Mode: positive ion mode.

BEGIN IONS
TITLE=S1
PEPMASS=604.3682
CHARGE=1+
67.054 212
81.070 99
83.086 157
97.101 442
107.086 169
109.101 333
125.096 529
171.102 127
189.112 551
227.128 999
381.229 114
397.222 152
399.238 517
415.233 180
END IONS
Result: Ion formula probably C30H54NO11+. Eluted at 6.0 min.
Assigned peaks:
- 67.054 C5H7+
- 81.070 C6H9+
- 83.086 C6H11+
- 97.101 C7H13+
- 107.086 C8H11+
- 109.101 C8H13+
- 125.096 C8H13O+
- 171.102 C9H15O3+
- 189.112 C9H17O4+
- 227.128 C12H19O4+
- 397.222 C21H33O7+
- 399.238 C21H35O7+
- 415.233 C21H35O8+

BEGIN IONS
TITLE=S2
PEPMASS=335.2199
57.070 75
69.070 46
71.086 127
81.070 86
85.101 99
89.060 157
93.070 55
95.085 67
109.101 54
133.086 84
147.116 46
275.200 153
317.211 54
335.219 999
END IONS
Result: Ion formula probably C18H32NaO4+. Confidence 0.59. Eluted at 6.1 min.
Assigned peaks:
- 57.070 C4H9+
- 69.070 C5H9+
- 71.086 C5H11+
- 81.070 C6H9+
- 85.101 C6H13+
- 93.070 C7H9+
- 95.085 C7H11+
- 109.101 C8H13+
- 147.116 C11H15+
- 275.200 C18H27O2+
- 335.219 precursor

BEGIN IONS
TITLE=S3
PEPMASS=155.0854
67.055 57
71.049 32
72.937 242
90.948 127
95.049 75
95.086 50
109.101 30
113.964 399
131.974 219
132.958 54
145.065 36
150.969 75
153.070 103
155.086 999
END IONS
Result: Ion formula probably C12H11+. May be an in-source fragment. Eluted at 6.1 min.

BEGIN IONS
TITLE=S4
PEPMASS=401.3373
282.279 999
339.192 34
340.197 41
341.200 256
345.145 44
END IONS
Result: Tentatively CCCCCCCCCCCCCCCC(=O)NCCN(CCO)CC(=O)O or a related isomer (C22H44N2O4, [M+H]+). Class: Carboxylic acids and derivatives. Confidence 0.50. Eluted at 6.2 min.
Assigned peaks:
- 282.279 C18H36NO+
Candidates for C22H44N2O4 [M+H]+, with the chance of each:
- CCCCCCCCCCCCCCCC(=O)NCCN(CCO)CC(=O)O, p=0.50
- something else, p=0.50

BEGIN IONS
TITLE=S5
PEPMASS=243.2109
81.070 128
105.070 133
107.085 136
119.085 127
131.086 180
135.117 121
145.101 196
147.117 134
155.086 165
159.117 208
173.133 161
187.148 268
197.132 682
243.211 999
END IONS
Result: Ion formula probably C18H27+. Confidence 0.78. Eluted at 6.2 min.
Assigned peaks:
- 81.070 C6H9+
- 105.070 C8H9+
- 107.085 C8H11+
- 119.085 C9H11+
- 131.086 C10H11+
- 135.117 C10H15+
- 145.101 C11H13+
- 147.117 C11H15+
- 159.117 C12H15+
- 173.133 C13H17+
- 187.148 C14H19+
- 243.211 precursor

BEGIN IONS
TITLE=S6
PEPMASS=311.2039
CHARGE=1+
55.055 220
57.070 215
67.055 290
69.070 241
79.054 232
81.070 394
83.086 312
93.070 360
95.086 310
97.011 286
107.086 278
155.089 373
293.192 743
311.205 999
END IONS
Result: Ion formula probably C18H31O2S+. Confidence 0.61. Eluted at 6.2 min.
Assigned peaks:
- 55.055 C4H7+
- 57.070 C4H9+
- 67.055 C5H7+
- 69.070 C5H9+
- 79.054 C6H7+
- 81.070 C6H9+
- 83.086 C6H11+
- 93.070 C7H9+
- 95.086 C7H11+
- 97.011 C5H5S+
- 107.086 C8H11+
- 155.089 C9H15S+
- 311.205 precursor

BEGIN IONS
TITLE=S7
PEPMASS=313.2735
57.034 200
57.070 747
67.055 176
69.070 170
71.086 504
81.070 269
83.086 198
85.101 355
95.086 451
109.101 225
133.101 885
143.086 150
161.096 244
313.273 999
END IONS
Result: Likely the lipid MG 16:0 (C19H38O4, [M+H-H2O]+). Confidence 0.79. Eluted at 6.2 min.
Assigned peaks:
- 57.034 C3H5O+
- 57.070 C4H9+
- 67.055 C5H7+
- 69.070 C5H9+
- 71.086 C5H11+
- 81.070 C6H9+
- 83.086 C6H11+
- 85.101 C6H13+
- 95.086 C7H11+
- 109.101 C8H13+
- 133.101 C10H13+
- 313.273 precursor

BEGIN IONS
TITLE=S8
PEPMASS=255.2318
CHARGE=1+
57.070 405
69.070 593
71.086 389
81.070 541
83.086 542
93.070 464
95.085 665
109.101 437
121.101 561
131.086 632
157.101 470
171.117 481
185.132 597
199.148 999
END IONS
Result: Composition C16H31O2+; not identified further. Confidence 1.00. Eluted at 6.2 min.
Assigned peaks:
- 57.070 C4H9+
- 69.070 C5H9+
- 71.086 C5H11+
- 81.070 C6H9+
- 83.086 C6H11+
- 93.070 C7H9+
- 95.085 C7H11+
- 109.101 C8H13+
- 121.101 C9H13+

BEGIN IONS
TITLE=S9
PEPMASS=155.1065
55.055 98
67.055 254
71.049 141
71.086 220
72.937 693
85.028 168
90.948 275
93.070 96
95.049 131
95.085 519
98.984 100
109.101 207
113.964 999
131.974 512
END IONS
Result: C9H15O2+; most likely C9H14O2 as [M+H]+. No structure assigned. Much of the strong signal is not assigned to this ion. Eluted at 6.3 min.

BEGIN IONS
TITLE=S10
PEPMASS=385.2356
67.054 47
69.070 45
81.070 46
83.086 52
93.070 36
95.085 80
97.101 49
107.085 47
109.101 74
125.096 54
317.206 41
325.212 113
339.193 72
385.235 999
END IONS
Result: Neutral losses: C2H6O to 339.193. Small ions: 109.101 C8H13+, 107.085 C8H11+, 97.101 C7H13+, 95.085 C7H11+, 93.070 C7H9+, 83.086 C6H11+, 81.070 C6H9+, 69.070 C5H9+, 67.054 C5H7+. Formula: undetermined. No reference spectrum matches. Eluted at 6.3 min.

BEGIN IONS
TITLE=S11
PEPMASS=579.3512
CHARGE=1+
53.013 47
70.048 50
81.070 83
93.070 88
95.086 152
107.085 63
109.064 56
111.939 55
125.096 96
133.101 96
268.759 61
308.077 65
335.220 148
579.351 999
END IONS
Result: Ion formula probably C30H52NaO9+. This ion alone may not settle the call. Confidence 0.56. Eluted at 6.3 min.
Assigned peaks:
- 81.070 C6H9+
- 93.070 C7H9+
- 95.086 C7H11+
- 107.085 C8H11+
- 109.064 C7H9O+
- 125.096 C8H13O+
- 133.101 C10H13+
- 335.220 C18H32NaO4+
- 579.351 precursor

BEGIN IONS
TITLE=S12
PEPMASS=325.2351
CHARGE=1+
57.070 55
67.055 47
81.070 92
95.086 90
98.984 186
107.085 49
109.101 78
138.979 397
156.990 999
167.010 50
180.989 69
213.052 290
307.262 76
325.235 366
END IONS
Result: Ion formula probably C17H34NaO4+. Eluted at 6.3 min.

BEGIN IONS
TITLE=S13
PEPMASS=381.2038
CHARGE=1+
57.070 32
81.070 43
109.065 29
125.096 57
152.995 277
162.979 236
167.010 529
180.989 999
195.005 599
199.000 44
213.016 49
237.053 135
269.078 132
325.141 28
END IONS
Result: Ion formula probably C17H34O7P+. Confidence 0.51. Eluted at 6.3 min.
Assigned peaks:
- 81.070 C6H9+
- 125.096 C8H13O+
- 152.995 C3H6O5P+
- 162.979 C4H4O5P+
- 167.010 C4H8O5P+
- 180.989 C4H6O6P+
- 195.005 C5H8O6P+
- 199.000 C4H8O7P+
- 213.016 C5H10O7P+
- 237.053 C8H14O6P+
- 269.078 C9H18O7P+

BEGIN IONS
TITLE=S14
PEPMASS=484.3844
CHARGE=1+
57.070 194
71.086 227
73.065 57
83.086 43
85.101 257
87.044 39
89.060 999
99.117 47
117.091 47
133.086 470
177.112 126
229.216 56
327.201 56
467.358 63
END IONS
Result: Tentatively CCCCCCCCCCOCCOCCOCCOCCOCCOCCOCCO or a related isomer (C24H50O8, [M+NH4]+). Confidence 0.68. Eluted at 6.3 min.
Assigned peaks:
- 57.070 C4H9+
- 71.086 C5H11+
- 73.065 C4H9O+
- 83.086 C6H11+
- 85.101 C6H13+
- 89.060 C4H9O2+
- 99.117 C7H15+
- 117.091 C6H13O2+
- 133.086 C6H13O3+
- 177.112 C8H17O4+
- 229.216 C14H29O2+
- 327.201 C14H31O8+
- 467.358 C24H51O8+
Candidates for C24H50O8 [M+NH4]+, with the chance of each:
- CCCCCCCCCCOCCOCCOCCOCCOCCOCCOCCO, p=0.68
- something else, p=0.32

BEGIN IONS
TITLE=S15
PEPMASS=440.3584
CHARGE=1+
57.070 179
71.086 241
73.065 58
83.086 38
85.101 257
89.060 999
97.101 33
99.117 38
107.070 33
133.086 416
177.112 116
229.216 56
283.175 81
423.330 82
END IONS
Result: Tentatively CCCCCCCCCCOCCOCCOCCOCCOCCOCCO or a related isomer (C22H46O7, [M+NH4]+). Class: Organooxygen compounds. Confidence 0.64. Eluted at 6.3 min.
Assigned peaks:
- 57.070 C4H9+
- 71.086 C5H11+
- 73.065 C4H9O+
- 85.101 C6H13+
- 89.060 C4H9O2+
- 133.086 C6H13O3+
- 177.112 C8H17O4+
- 229.216 C14H29O2+
- 283.175 C12H27O7+
- 423.330 C22H47O7+
Candidates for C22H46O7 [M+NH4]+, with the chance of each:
- CCCCCCCCCCOCCOCCOCCOCCOCCOCCO, p=0.64
- CC(C)CCCCCCCOCCOCCOCCOCCOCCOCCO, p=0.06
- something else, p=0.30

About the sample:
Source given for the study: environmental samples
Mass spectrometer: Q Exactive
Run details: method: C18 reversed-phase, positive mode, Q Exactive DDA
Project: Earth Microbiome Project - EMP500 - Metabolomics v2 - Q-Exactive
